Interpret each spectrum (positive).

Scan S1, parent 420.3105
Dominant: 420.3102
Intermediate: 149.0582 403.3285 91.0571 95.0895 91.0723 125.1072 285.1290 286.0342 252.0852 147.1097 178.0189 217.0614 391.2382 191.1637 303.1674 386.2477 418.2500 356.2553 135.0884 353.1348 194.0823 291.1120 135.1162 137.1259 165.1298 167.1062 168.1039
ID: Tentative composition C25H42NO4+. Another ion of the same compound would help confirm this. Much of the strong signal is not assigned to this ion. Eluted at 323 s.

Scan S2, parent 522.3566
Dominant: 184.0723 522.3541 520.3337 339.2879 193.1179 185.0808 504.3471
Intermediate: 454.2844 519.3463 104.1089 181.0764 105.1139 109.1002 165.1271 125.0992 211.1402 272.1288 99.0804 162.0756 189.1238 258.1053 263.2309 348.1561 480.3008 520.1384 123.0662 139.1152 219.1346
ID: Tentative composition C26H53NO7P+. Likely class: Glycerophospholipids. (p = 0.58). Eluted at 363 s.
Fragment ions: 522.3541 C26H53NO7P+ precursor | 504.3471 C26H51NO6P+ (H2O lost) | 339.2879 C21H39O3+ | 185.0808 C9H13O4+ | 184.0723 C5H15NO4P+ | 165.1271 C11H17O+ | 162.0756 C6H12NO4+ | 123.0662 C4H11O4+ | 109.1002 C8H13+ | 104.1089 C5H14NO+ | 99.0804 C6H11O+

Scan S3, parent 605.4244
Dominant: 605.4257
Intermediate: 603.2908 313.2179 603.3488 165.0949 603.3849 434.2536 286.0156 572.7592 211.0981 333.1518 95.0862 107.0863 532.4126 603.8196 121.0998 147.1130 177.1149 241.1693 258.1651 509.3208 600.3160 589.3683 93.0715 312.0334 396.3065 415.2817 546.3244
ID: Ion formula C30H62NaO10+; adduct and structure open. Another ion of the same compound would help confirm this. Eluted at 398 s.

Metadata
Organism: Homo sapiens
MS platform: maXis
Preparation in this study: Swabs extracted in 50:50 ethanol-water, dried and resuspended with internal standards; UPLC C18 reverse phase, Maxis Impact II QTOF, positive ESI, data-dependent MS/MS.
Time: Week 10
Method: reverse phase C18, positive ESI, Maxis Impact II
Material: skin swab, armpit
Clinical group: healthy
Title: Lululemon clothes study
